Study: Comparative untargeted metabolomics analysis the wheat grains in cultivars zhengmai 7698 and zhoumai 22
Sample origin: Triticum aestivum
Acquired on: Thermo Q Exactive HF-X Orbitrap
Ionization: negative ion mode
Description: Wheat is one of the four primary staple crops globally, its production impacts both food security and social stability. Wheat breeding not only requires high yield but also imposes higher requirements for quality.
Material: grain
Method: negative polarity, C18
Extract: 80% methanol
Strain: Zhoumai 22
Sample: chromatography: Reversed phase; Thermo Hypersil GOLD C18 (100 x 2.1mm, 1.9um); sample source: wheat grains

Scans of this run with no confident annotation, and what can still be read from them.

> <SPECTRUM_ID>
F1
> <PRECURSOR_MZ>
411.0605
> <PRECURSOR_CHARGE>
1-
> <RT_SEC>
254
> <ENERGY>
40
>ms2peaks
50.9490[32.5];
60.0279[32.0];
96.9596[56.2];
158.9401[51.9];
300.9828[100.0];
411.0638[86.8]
Likely inorganic or metal-containing ion. Confidence 0.65.

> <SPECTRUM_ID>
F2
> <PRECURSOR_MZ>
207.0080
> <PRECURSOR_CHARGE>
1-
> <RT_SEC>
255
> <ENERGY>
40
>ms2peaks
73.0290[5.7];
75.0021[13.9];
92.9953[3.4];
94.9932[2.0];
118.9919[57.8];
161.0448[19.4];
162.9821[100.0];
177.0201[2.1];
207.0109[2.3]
Unassigned. The spectrum may be mixed.

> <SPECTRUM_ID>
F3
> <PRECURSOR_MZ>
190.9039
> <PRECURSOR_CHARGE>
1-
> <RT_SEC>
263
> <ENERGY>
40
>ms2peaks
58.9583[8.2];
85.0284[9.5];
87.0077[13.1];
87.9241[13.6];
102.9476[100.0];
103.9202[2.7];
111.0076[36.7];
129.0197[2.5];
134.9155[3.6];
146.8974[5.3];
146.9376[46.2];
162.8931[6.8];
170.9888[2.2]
Likely inorganic or metal-containing ion. Confidence 0.80. The spectrum may be mixed.

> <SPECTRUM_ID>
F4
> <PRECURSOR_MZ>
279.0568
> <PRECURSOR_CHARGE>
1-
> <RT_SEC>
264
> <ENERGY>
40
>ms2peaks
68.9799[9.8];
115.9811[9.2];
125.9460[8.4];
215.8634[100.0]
Likely inorganic or metal-containing ion. Confidence 0.65. The spectrum may be mixed.

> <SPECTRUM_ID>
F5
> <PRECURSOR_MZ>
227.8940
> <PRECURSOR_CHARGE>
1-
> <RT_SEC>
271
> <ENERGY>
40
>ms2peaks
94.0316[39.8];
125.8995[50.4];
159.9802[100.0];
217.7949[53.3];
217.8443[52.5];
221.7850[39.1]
Likely inorganic or metal-containing ion. Confidence 0.65.

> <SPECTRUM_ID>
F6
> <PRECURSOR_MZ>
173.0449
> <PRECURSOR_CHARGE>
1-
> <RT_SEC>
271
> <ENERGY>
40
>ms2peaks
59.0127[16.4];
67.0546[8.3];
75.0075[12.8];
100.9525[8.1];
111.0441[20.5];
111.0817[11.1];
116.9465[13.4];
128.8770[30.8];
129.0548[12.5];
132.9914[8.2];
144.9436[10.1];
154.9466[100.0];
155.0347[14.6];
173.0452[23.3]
Best ion formula, uncertain: C7H9O5-. Some main peaks are unassigned, so the spectrum may be mixed. The spectrum may be mixed.

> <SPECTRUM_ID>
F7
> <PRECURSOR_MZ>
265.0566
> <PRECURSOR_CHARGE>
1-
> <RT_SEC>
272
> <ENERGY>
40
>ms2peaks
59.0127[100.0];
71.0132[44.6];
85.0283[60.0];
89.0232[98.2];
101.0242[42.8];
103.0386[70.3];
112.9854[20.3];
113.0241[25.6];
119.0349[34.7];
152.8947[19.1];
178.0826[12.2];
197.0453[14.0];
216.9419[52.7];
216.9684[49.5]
Best ion formula, uncertain: C9H13O9-. A better scan would help confirm this. Confidence 0.79. The spectrum may be mixed.
Annotated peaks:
- 119.0349: C4H7O4-
- 113.0241: C5H5O3-
- 103.0386: C4H7O3-
- 101.0242: C4H5O3-
- 89.0232: C3H5O3-
- 85.0283: C4H5O2-
- 71.0132: C3H3O2-
- 59.0127: C2H3O2-

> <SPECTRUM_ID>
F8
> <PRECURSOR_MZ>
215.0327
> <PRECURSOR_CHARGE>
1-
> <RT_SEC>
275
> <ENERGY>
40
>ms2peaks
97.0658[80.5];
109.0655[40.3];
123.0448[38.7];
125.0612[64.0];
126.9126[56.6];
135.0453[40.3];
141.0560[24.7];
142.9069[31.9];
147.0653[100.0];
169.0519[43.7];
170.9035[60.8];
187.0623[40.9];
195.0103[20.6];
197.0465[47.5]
Likely inorganic or metal-containing ion. A better scan would help confirm this. Confidence 0.77. The spectrum may be mixed.

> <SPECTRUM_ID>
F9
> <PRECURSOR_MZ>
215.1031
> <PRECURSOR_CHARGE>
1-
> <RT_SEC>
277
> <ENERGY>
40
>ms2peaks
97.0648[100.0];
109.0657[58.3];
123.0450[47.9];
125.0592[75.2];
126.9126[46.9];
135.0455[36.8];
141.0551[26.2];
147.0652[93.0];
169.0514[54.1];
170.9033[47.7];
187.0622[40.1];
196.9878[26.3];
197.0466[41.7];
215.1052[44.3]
No confident match or formula. The spectrum may be mixed.

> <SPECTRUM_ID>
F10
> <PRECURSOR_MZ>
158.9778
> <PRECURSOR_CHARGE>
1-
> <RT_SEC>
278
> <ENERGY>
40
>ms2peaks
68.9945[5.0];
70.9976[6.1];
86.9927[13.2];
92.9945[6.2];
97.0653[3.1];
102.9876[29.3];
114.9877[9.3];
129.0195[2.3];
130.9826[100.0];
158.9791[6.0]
Likely magnesium adduct ion: MgC3H3O6-. Confidence 0.86.

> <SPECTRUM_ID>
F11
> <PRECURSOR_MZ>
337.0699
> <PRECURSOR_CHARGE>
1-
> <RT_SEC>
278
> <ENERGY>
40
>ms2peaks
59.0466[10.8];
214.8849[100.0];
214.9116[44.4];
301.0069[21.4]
Likely inorganic or metal-containing ion. Confidence 0.65.

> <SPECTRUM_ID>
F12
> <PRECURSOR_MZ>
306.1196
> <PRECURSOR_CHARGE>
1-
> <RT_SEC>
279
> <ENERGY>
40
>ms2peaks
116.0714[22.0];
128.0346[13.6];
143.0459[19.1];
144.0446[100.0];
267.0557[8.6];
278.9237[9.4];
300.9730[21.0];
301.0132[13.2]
Ranked ion formulas (unconfirmed): C12H20NO8- (50% of fragment height). If right, neutral C12H21NO8, [M-H]-. Under C12H20NO8-: main product ions: 144.0446 C9H6NO-, 128.0346 C5H6NO3-, 116.0714 C5H10NO2-. The spectrum may be mixed.

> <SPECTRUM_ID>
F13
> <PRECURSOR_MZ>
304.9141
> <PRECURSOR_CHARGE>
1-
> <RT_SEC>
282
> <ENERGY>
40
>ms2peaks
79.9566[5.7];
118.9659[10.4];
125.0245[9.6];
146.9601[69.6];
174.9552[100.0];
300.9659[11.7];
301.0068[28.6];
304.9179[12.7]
Likely inorganic or metal-containing ion. Confidence 0.80.

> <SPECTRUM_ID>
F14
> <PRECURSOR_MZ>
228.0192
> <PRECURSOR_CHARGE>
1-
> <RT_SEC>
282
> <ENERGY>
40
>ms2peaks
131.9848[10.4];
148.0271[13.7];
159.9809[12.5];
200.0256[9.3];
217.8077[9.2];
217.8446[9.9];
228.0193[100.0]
Likely inorganic or metal-containing ion. Confidence 0.65. The spectrum may be mixed.

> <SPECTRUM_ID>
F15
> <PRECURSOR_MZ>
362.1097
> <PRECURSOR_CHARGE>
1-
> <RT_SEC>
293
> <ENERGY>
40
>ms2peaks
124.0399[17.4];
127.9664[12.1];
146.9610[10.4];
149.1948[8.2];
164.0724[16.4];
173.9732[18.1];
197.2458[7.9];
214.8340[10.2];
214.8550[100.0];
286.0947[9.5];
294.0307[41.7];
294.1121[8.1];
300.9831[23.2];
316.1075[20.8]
Best ion formula, uncertain: C14H20NO10-. This ion alone may not settle the call. Some main peaks are unassigned, so the spectrum may be mixed.
